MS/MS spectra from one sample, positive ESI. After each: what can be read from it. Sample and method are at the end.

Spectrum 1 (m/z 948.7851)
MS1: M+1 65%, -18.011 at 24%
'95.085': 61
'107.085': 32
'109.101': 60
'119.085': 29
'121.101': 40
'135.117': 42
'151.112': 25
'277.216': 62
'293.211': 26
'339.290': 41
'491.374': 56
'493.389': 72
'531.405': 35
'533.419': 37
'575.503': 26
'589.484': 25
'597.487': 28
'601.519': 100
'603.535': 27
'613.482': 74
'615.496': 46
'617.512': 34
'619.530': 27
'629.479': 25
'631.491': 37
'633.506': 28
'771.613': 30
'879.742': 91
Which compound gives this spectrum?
Ion formula probably C57H106NO9+. Retention 519 s. CE 35.
Fragment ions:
- m/z 95.085 C7H11+
- m/z 107.085 C8H11+
- m/z 109.101 C8H13+
- m/z 119.085 C9H11+
- m/z 121.101 C9H13+
- m/z 135.117 C10H15+
- m/z 151.112 C10H15O+
- m/z 277.216 C18H29O2+
- m/z 293.211 C18H29O3+
- m/z 339.290 C21H39O3+
- m/z 491.374 C30H51O5+
- m/z 493.389 C30H53O5+
- m/z 531.405 C33H55O5+
- m/z 533.419 C33H57O5+
- m/z 575.503 C37H67O4+
- m/z 589.484 C37H65O5+
- m/z 601.519 C39H69O4+
- m/z 603.535 C39H71O4+
- m/z 615.496 C39H67O5+
- m/z 617.512 C39H69O5+
- m/z 619.530 C39H71O5+
- m/z 631.491 C39H67O6+
- m/z 633.506 C39H69O6+

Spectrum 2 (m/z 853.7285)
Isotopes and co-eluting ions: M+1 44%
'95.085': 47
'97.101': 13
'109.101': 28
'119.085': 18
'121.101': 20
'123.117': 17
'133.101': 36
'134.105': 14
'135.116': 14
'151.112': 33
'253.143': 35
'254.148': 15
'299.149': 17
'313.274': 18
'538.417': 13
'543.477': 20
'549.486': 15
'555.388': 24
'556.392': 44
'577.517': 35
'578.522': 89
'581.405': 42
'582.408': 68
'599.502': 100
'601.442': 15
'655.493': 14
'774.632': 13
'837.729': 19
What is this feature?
Ion formula probably C55H97O6+. Retention 519 s. CE 35.
Fragment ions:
- m/z 95.085 C7H11+
- m/z 97.101 C7H13+
- m/z 109.101 C8H13+
- m/z 119.085 C9H11+
- m/z 121.101 C9H13+
- m/z 123.117 C9H15+
- m/z 135.116 C10H15+
- m/z 151.112 C10H15O+
- m/z 253.143 C14H21O4+
- m/z 299.149 C15H23O6+
- m/z 313.274 C19H37O3+
- m/z 543.477 C36H63O3+
- m/z 549.486 C35H65O4+
- m/z 577.517 C37H69O4+
- m/z 599.502 C39H67O4+
- m/z 655.493 C41H67O6+

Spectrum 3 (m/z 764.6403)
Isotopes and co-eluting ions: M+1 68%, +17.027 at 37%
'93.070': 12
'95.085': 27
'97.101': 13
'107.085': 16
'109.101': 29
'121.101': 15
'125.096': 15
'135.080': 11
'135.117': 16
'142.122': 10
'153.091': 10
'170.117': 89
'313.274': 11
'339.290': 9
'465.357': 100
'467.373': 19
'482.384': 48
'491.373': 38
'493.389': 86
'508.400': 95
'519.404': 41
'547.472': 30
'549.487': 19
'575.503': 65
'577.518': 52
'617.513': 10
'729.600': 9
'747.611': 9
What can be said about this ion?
Ion formula probably C46H86NO7+. Retention 520 s. CE 35.
Fragment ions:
- m/z 93.070 C7H9+
- m/z 95.085 C7H11+
- m/z 97.101 C7H13+
- m/z 107.085 C8H11+
- m/z 109.101 C8H13+
- m/z 121.101 C9H13+
- m/z 125.096 C8H13O+
- m/z 135.080 C9H11O+
- m/z 135.117 C10H15+
- m/z 153.091 C9H13O2+
- m/z 170.117 C9H16NO2+
- m/z 313.274 C19H37O3+
- m/z 339.290 C21H39O3+
- m/z 465.357 C28H49O5+
- m/z 467.373 C28H51O5+
- m/z 482.384 C28H52NO5+
- m/z 491.373 C30H51O5+
- m/z 493.389 C30H53O5+
- m/z 508.400 C30H54NO5+
- m/z 519.404 C32H55O5+
- m/z 547.472 C35H63O4+
- m/z 549.487 C35H65O4+
- m/z 575.503 C37H67O4+
- m/z 577.518 C37H69O4+
- m/z 617.513 C39H69O5+
- m/z 729.600 C46H81O6+ (H2O + NH3 lost)
- m/z 747.611 C46H83O7+ (NH3 lost)

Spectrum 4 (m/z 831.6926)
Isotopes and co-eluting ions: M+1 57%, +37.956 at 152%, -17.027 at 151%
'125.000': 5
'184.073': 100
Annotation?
Ion C47H96N2O7P+, likely [M+H]+ of C47H95N2O7P; structure open. A better scan would help confirm this. Retention 520 s. CE 35.
Fragment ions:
- m/z 125.000 C2H6O4P+
- m/z 184.073 C5H15NO4P+

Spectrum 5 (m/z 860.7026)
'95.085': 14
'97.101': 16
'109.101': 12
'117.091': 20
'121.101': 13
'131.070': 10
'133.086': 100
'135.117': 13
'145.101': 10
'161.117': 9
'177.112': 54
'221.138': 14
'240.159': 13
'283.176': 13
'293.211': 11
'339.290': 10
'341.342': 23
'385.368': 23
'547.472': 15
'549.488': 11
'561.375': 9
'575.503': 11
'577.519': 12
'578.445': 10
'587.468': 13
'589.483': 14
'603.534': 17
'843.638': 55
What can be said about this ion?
Small ions: 161.117 C8H17O3+, 145.101 C11H13+, 135.117 C10H15+, 131.070 C6H11O3+, 121.101 C9H13+, 117.091 C6H13O2+, 109.101 C8H13+, 97.101 C7H13+, 95.085 C7H11+. The spectrum may be mixed. Retention 520 s. CE 35.

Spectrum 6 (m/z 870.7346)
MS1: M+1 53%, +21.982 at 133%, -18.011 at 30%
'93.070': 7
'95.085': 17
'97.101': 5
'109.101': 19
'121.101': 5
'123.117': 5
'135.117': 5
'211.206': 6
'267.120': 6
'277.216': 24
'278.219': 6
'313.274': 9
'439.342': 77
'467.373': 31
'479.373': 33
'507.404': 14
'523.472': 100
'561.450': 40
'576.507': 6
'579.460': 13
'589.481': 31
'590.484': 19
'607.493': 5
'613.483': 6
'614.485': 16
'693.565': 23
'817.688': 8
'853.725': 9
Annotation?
Small ions: 123.117 C9H15+, 121.101 C9H13+, 109.101 C8H13+, 95.085 C7H11+, 93.070 C7H9+. Retention 520 s. CE 35.

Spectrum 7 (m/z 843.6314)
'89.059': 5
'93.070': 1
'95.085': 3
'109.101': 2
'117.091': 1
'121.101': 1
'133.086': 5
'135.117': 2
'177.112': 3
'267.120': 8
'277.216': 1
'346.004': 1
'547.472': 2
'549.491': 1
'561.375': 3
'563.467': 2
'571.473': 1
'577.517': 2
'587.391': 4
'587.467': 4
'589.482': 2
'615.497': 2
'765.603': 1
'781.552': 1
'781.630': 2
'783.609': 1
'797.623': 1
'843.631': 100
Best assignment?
Ion formula probably C49H88NaO9+. The spectrum may be mixed. Retention 520 s. CE 35.
Fragment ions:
- m/z 93.070 C7H9+
- m/z 95.085 C7H11+
- m/z 109.101 C8H13+
- m/z 117.091 C6H13O2+
- m/z 121.101 C9H13+
- m/z 135.117 C10H15+
- m/z 267.120 C12H20NaO5+
- m/z 277.216 C18H29O2+
- m/z 547.472 C35H63O4+
- m/z 563.467 C35H63O5+
- m/z 571.473 C37H63O4+
- m/z 587.391 C33H56NaO7+
- m/z 587.467 C37H63O5+
- m/z 589.482 C37H65O5+
- m/z 615.497 C39H67O5+
- m/z 765.603 C49H81O6+ (H7NaO3 lost)
- m/z 781.630 C48H86NaO6+ (CH2O3 lost)
- m/z 783.609 C47H84NaO7+ (C2H4O2 lost)
- m/z 797.623 C48H86NaO7+ (CH2O2 lost)
- m/z 843.631 precursor

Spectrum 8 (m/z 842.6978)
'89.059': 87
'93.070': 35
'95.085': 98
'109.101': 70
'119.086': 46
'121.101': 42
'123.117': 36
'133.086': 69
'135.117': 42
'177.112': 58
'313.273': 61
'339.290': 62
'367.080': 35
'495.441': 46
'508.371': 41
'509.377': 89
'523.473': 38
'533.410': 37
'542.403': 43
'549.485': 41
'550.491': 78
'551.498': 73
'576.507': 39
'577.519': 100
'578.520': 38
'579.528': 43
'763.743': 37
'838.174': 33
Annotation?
Ion formula probably C49H97NO7P+. A better scan would help confirm this. Retention 520 s. CE 35.
Fragment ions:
- m/z 93.070 C7H9+
- m/z 95.085 C7H11+
- m/z 109.101 C8H13+
- m/z 119.086 C9H11+
- m/z 121.101 C9H13+
- m/z 123.117 C9H15+
- m/z 135.117 C10H15+
- m/z 313.273 C19H37O3+
- m/z 339.290 C21H39O3+
- m/z 495.441 C31H59O4+
- m/z 523.473 C33H63O4+
- m/z 549.485 C35H65O4+
- m/z 577.519 C37H69O4+

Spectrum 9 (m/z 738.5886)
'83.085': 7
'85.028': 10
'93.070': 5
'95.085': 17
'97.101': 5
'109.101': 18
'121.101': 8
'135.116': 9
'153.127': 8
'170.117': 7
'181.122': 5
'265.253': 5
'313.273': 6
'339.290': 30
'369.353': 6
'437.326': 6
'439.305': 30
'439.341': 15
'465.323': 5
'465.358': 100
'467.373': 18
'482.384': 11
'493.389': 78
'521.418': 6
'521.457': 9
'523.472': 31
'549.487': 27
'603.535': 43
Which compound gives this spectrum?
Ion formula probably C43H80NO8+. The spectrum may be mixed. Retention 521 s. CE 35.
Fragment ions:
- m/z 83.085 C6H11+
- m/z 85.028 C4H5O2+
- m/z 93.070 C7H9+
- m/z 95.085 C7H11+
- m/z 97.101 C7H13+
- m/z 109.101 C8H13+
- m/z 121.101 C9H13+
- m/z 135.116 C10H15+
- m/z 153.127 C10H17O+
- m/z 170.117 C9H16NO2+
- m/z 181.122 C11H17O2+
- m/z 265.253 C18H33O+
- m/z 313.273 C19H37O3+
- m/z 339.290 C21H39O3+
- m/z 437.326 C26H45O5+
- m/z 439.305 C25H43O6+
- m/z 439.341 C26H47O5+
- m/z 465.358 C28H49O5+
- m/z 467.373 C28H51O5+
- m/z 482.384 C28H52NO5+
- m/z 493.389 C30H53O5+
- m/z 521.418 C32H57O5+
- m/z 521.457 C33H61O4+
- m/z 523.472 C33H63O4+
- m/z 549.487 C35H65O4+
- m/z 603.535 C39H71O4+

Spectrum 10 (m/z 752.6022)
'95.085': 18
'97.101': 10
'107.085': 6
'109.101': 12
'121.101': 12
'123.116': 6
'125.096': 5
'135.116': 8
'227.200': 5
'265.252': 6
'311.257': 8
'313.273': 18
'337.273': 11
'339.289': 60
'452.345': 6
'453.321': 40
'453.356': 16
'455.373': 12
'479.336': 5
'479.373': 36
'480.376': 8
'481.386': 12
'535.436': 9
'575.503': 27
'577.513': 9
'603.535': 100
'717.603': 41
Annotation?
Ion formula probably C44H82NO8+. The spectrum may be mixed. Retention 521 s. CE 35.
Fragment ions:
- m/z 95.085 C7H11+
- m/z 97.101 C7H13+
- m/z 107.085 C8H11+
- m/z 109.101 C8H13+
- m/z 121.101 C9H13+
- m/z 123.116 C9H15+
- m/z 125.096 C8H13O+
- m/z 135.116 C10H15+
- m/z 227.200 C14H27O2+
- m/z 265.252 C18H33O+
- m/z 311.257 C19H35O3+
- m/z 313.273 C19H37O3+
- m/z 337.273 C21H37O3+
- m/z 339.289 C21H39O3+
- m/z 453.321 C26H45O6+
- m/z 453.356 C27H49O5+
- m/z 455.373 C27H51O5+
- m/z 479.336 C28H47O6+
- m/z 479.373 C29H51O5+
- m/z 481.386 C29H53O5+
- m/z 535.436 C33H59O5+
- m/z 575.503 C37H67O4+
- m/z 603.535 C39H71O4+

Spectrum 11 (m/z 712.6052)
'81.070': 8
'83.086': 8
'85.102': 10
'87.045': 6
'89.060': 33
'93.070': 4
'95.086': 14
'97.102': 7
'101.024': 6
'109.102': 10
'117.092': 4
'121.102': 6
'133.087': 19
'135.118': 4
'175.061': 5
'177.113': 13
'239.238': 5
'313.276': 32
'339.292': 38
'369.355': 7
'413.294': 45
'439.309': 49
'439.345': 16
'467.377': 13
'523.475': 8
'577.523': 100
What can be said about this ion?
Ion formula probably C42H82NO7+. The spectrum may be mixed. Retention 521 s. CE 35.

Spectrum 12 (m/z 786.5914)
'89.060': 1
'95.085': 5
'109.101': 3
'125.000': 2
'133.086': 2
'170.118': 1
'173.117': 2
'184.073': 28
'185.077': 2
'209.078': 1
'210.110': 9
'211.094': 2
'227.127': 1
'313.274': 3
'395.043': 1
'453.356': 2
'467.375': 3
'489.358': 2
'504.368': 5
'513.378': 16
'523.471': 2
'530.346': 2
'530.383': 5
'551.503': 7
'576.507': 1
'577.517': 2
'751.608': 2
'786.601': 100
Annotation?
Small ions: 173.117 C9H17O3+, 109.101 C8H13+, 95.085 C7H11+, 89.060 C4H9O2+. Retention 522 s. CE 35.

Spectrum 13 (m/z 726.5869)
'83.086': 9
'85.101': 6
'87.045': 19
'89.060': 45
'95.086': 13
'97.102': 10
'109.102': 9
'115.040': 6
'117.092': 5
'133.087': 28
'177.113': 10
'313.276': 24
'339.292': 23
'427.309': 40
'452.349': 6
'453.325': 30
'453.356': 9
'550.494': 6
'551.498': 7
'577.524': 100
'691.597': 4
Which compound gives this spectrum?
The ion is C42H80NO8+. The spectrum may be mixed. Retention 522 s. CE 35.

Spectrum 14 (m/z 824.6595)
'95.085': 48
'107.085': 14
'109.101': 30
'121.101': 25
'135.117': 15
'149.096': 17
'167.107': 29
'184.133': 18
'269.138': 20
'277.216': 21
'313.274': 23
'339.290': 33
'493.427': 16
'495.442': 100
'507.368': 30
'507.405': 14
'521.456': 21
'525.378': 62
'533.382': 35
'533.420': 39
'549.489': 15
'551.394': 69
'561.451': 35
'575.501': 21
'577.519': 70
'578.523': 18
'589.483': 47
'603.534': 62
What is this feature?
Ion formula probably C48H90NO9+. This ion alone may not settle the call. The spectrum may be mixed. Retention 523 s. CE 35.
Fragment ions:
- m/z 95.085 C7H11+
- m/z 107.085 C8H11+
- m/z 109.101 C8H13+
- m/z 121.101 C9H13+
- m/z 135.117 C10H15+
- m/z 149.096 C10H13O+
- m/z 167.107 C10H15O2+
- m/z 184.133 C10H18NO2+
- m/z 269.138 C14H21O5+
- m/z 277.216 C18H29O2+
- m/z 313.274 C19H37O3+
- m/z 339.290 C21H39O3+
- m/z 495.442 C31H59O4+
- m/z 507.368 C30H51O6+
- m/z 507.405 C31H55O5+
- m/z 521.456 C33H61O4+
- m/z 525.378 C30H53O7+
- m/z 533.420 C33H57O5+
- m/z 551.394 C32H55O7+
- m/z 561.451 C35H61O5+
- m/z 575.501 C37H67O4+
- m/z 577.519 C37H69O4+
- m/z 589.483 C37H65O5+
- m/z 603.534 C39H71O4+

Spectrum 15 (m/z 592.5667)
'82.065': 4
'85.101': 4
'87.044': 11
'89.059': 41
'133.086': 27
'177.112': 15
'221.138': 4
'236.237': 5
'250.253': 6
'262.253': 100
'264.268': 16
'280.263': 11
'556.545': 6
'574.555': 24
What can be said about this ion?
Tentatively the lipid Cer 38:2;O2 (C38H73NO3, [M+H]+). The spectrum may be mixed. Retention 523 s. CE 35.
Fragment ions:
- m/z 82.065 C5H8N+
- m/z 85.101 C6H13+
- m/z 87.044 C4H7O2+
- m/z 236.237 C16H30N+
- m/z 250.253 C17H32N+
- m/z 262.253 C18H32N+
- m/z 264.268 C18H34N+
- m/z 280.263 C18H34NO+
- m/z 556.545 C38H70NO+ (2 H2O lost)
- m/z 574.555 C38H72NO2+ (H2O lost)

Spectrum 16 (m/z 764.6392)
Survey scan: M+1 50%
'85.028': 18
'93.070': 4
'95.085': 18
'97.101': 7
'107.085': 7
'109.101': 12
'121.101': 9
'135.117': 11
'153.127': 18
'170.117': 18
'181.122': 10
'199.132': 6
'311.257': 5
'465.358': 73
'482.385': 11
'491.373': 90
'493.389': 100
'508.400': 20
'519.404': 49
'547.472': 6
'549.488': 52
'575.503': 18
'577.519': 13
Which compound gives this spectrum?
Ion formula probably C46H86NO7+. Retention 523 s. CE 35.
Fragment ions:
- m/z 85.028 C4H5O2+
- m/z 93.070 C7H9+
- m/z 95.085 C7H11+
- m/z 97.101 C7H13+
- m/z 107.085 C8H11+
- m/z 109.101 C8H13+
- m/z 121.101 C9H13+
- m/z 135.117 C10H15+
- m/z 153.127 C10H17O+
- m/z 170.117 C9H16NO2+
- m/z 181.122 C11H17O2+
- m/z 199.132 C11H19O3+
- m/z 311.257 C19H35O3+
- m/z 465.358 C28H49O5+
- m/z 482.385 C28H52NO5+
- m/z 491.373 C30H51O5+
- m/z 493.389 C30H53O5+
- m/z 508.400 C30H54NO5+
- m/z 519.404 C32H55O5+
- m/z 547.472 C35H63O4+
- m/z 549.488 C35H65O4+
- m/z 575.503 C37H67O4+
- m/z 577.519 C37H69O4+

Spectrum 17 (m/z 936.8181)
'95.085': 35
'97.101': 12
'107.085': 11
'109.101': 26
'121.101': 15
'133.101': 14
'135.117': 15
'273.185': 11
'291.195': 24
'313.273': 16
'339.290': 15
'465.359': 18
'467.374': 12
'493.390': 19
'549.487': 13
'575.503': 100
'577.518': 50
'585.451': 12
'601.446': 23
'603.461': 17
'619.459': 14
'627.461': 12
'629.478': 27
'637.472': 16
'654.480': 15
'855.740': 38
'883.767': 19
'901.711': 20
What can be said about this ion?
Ion C57H110NO8+, likely [M+NH4]+ of C57H106O8; structure open. A better scan would help confirm this. The spectrum may be mixed. Retention 523 s. CE 35.
Fragment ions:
- m/z 95.085 C7H11+
- m/z 97.101 C7H13+
- m/z 107.085 C8H11+
- m/z 109.101 C8H13+
- m/z 121.101 C9H13+
- m/z 135.117 C10H15+
- m/z 273.185 C18H25O2+
- m/z 291.195 C18H27O3+
- m/z 313.273 C19H37O3+
- m/z 339.290 C21H39O3+
- m/z 465.359 C31H47NO2+•
- m/z 467.374 C31H49NO2+•
- m/z 493.390 C33H51NO2+•
- m/z 549.487 C35H65O4+
- m/z 575.503 C37H67O4+
- m/z 577.518 C37H69O4+
- m/z 855.740 C55H99O6+ (C2H11NO2 lost)

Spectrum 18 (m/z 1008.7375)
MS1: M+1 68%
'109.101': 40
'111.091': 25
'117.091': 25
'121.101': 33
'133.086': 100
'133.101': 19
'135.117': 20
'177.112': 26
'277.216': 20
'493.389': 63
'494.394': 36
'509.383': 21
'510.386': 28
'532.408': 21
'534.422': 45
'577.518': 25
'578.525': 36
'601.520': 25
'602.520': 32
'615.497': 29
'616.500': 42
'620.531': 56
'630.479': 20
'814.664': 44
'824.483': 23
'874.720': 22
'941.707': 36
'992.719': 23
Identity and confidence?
Small ions: 135.117 C10H15+, 121.101 C9H13+, 117.091 C6H13O2+, 111.091 C6H11N2+, 109.101 C8H13+. Retention 524 s. CE 35.

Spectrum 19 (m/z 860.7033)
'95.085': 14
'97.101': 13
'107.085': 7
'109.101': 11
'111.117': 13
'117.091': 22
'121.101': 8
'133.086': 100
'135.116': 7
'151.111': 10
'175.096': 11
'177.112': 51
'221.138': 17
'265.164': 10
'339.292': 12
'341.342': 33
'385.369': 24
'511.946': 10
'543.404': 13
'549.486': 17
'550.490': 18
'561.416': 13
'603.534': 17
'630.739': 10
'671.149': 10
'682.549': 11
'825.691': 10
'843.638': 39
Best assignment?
Small ions: 135.116 C10H15+, 121.101 C9H13+, 117.091 C6H13O2+, 111.117 C8H15+, 109.101 C8H13+, 107.085 C8H11+, 97.101 C7H13+, 95.085 C7H11+. The spectrum may be mixed. Retention 524 s. CE 35.

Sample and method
Organism: Homo sapiens
Mass spectrometer: Obitrap ID-X Tribrid
Clinical group: deceased body donor
Method: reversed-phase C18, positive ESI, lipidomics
Decomposition stage: Fresh
Time: 2-10 days (fresh, pre-placement)
Material: tibial bone
Data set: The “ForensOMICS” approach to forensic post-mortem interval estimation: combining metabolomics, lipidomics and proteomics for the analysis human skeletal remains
